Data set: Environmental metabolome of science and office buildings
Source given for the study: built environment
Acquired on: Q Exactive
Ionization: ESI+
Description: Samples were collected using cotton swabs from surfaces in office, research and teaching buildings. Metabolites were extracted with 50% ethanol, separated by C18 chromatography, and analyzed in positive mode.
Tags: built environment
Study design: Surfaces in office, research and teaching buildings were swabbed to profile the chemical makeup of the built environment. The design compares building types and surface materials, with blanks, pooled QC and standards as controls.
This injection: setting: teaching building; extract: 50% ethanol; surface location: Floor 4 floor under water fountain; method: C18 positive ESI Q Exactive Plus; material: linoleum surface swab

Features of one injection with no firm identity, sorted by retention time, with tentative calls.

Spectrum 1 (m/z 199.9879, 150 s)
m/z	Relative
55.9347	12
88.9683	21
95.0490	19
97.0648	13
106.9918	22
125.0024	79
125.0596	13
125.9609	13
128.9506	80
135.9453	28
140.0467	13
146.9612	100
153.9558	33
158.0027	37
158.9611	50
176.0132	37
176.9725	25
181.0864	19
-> Reads as iron adduct ion (FeC5H8N2O3+). Confidence 0.95.

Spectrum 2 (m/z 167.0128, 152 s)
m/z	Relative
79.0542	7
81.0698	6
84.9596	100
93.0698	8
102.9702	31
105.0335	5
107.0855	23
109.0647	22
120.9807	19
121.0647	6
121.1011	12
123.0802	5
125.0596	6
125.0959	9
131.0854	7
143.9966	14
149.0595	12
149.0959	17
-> Reads as calcium adduct ion (CaC5H7N2O2+). Confidence 0.54.

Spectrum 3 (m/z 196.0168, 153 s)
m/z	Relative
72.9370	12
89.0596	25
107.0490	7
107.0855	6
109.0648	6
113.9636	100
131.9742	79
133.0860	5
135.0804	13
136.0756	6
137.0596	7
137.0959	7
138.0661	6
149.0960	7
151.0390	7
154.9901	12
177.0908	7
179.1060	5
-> Reads as iron adduct ion (FeC6H10N3O+). Confidence 0.52.

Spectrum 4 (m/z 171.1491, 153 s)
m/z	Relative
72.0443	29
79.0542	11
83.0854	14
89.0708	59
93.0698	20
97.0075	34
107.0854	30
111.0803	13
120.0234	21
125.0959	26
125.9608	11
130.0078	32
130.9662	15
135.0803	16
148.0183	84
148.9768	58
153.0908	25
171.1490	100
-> Best ion formula, uncertain: C9H19N2O+. This scan alone may not settle the call.

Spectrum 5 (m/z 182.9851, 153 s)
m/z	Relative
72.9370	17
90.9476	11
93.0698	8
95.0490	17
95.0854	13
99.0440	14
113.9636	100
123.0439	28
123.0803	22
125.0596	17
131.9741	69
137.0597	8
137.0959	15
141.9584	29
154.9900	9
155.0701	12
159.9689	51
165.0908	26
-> Reads as iron adduct ion (FeC5H7N2O2+). This scan alone may not settle the call. Confidence 0.92.

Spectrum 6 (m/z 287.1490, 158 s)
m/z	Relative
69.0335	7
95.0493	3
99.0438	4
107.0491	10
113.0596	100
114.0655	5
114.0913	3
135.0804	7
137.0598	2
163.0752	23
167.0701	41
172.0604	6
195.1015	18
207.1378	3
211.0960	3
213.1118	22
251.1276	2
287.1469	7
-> Best ion formula, uncertain: C14H23O6+. Confidence 0.64.
Chance of each structure for C14H22O6 [M+H]+: 11% C=C(C)C(=O)OCCOCCOCCOC(=O)C(=C)C; 89% not listed
Assigned peaks: 287.1469 C14H23O6+ precursor; 213.1118 C11H17O4+ loss of C3H6O2; 195.1015 C11H15O3+ loss of C3H8O3; 167.0701 C9H11O3+ loss of C5H12O3; 135.0804 C9H11O+ loss of C5H12O5; 113.0596 C6H9O2+ loss of C8H14O4; 107.0491 C7H7O+ loss of C7H16O5; 69.0335 C4H5O+

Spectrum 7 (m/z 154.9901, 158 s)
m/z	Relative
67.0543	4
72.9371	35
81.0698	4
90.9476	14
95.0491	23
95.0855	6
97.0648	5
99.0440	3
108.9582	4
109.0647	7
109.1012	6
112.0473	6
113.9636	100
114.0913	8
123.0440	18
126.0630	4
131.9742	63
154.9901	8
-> Reads as iron adduct ion (FeC4H7N2O+). Confidence 0.89.

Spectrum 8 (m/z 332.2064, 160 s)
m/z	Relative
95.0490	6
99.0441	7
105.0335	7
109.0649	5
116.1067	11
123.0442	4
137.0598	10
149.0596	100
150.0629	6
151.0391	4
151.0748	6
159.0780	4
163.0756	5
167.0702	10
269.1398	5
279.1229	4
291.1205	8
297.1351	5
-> Best ion formula, uncertain: C16H30NO6+. This scan alone may not settle the call. Confidence 0.81.
Assigned peaks: 167.0702 C9H11O3+ loss of C7H19NO3; 163.0756 C10H11O2+ loss of C6H19NO4; 151.0748 C9H11O2+ loss of C7H19NO4; 151.0391 C8H7O3+ loss of C8H23NO3; 149.0596 C9H9O2+ loss of C7H21NO4; 137.0598 C8H9O2+ loss of C8H21NO4; 123.0442 C7H7O2+; 109.0649 C7H9O+; 105.0335 C7H5O+; 99.0441 C5H7O2+; 95.0490 C6H7O+

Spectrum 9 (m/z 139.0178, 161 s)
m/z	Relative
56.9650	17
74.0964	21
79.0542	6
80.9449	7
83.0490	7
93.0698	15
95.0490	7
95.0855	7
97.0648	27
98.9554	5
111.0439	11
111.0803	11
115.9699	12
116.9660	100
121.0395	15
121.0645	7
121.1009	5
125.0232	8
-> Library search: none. No formula scored well.

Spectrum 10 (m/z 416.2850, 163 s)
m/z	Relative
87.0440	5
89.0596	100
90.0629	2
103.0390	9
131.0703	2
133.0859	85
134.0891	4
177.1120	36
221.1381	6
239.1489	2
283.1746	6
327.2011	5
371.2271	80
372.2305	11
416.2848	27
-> Likely formula C18H38O9 ([M+NH4]+, ion C18H42NO9+). Confidence 0.84.
Chance of each structure for C18H38O9 [M+NH4]+: 41% 3,6,9,12,15,18,21,24-octaoxahexacosan-1-ol, CCOCCOCCOCCOCCOCCOCCOCCOCCO; 59% not listed
Assigned peaks: 416.2848 C18H42NO9+ precursor; 371.2271 C16H35O9+ loss of C2H7N; 327.2011 C14H31O8+ loss of C4H11NO; 283.1746 C12H27O7+ loss of C6H15NO2; 221.1381 C10H21O5+ loss of C8H21NO4; 177.1120 C8H17O4+; 133.0859 C6H13O3+; 103.0390 C4H7O3+; 89.0596 C4H9O2+; 87.0440 C4H7O2+

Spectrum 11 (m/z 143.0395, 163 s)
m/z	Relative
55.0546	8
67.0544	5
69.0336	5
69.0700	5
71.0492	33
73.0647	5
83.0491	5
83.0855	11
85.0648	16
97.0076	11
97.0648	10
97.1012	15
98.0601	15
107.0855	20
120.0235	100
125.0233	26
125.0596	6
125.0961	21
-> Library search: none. No formula scored well. Low-mass fragments fit 98.0601 C5H8NO+, 97.0648 C6H9O+, 83.0491 C5H7O+, 71.0492 C4H7O+, 69.0336 C4H5O+, 67.0544 C5H7+.

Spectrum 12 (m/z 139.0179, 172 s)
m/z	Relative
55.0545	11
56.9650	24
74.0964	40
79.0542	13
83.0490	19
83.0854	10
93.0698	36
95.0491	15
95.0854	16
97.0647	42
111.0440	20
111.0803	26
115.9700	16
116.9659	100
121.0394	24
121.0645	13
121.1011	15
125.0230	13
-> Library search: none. No formula scored well. Low-mass fragments fit 55.0545 C4H7+.

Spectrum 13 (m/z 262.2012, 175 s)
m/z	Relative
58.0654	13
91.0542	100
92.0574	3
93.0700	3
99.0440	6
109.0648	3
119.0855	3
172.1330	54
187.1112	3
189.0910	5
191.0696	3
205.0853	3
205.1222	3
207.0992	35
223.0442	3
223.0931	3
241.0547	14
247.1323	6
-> Ion formula C13H28NO4+; adduct and structure open. This scan alone may not settle the call. Confidence 0.94.
Assigned peaks: 172.1330 C9H18NO2+ loss of C4H10O2; 99.0440 C5H7O2+ loss of C8H21NO2; 91.0542 C7H7+ loss of C6H21NO4

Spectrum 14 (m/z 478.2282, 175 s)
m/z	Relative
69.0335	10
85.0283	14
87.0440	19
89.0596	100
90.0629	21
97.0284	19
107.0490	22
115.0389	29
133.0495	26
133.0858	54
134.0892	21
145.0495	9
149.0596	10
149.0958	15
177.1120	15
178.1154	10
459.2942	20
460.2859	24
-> Likely CC(CCc1ccc(O)cc1)OC1OC(COC2OCC(O)(CO)C2O)C(O)C(O)C1O or a close isomer (C21H32O11, [M+NH4]+). Confidence 0.83.
Chance of each structure for C21H32O11 [M+NH4]+: 21% CC(CCc1ccc(O)cc1)OC1OC(COC2OCC(O)(CO)C2O)C(O)C(O)C1O; 79% not listed
Assigned peaks: 177.1120 C8H17O4+; 149.0958 C10H13O+; 149.0596 C9H9O2+; 145.0495 C6H9O4+; 133.0858 C6H13O3+; 133.0495 C5H9O4+; 115.0389 C5H7O3+; 107.0490 C7H7O+; 97.0284 C5H5O2+; 89.0596 C4H9O2+; 87.0440 C4H7O2+; 85.0283 C4H5O2+; 69.0335 C4H5O+

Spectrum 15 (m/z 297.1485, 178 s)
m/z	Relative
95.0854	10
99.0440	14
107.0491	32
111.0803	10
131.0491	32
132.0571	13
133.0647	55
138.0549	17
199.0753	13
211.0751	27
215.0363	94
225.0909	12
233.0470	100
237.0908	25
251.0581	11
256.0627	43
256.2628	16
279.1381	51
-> Likely formula C19H20O3 ([M+H]+, ion C19H21O3+). Confidence 0.94.
Assigned peaks: 279.1381 C19H19O2+ loss of H2O; 237.0908 C16H13O2+ loss of C3H8O; 225.0909 C15H13O2+ loss of C4H8O; 211.0751 C14H11O2+ loss of C5H10O; 199.0753 C13H11O2+ loss of C6H10O; 133.0647 C9H9O+ loss of C10H12O2; 132.0571 C9H8O+•; 131.0491 C9H7O+ loss of C10H14O2; 111.0803 C7H11O+ loss of C12H10O2; 107.0491 C7H7O+ loss of C12H14O2; 99.0440 C5H7O2+ loss of C14H14O; 95.0854 C7H11+
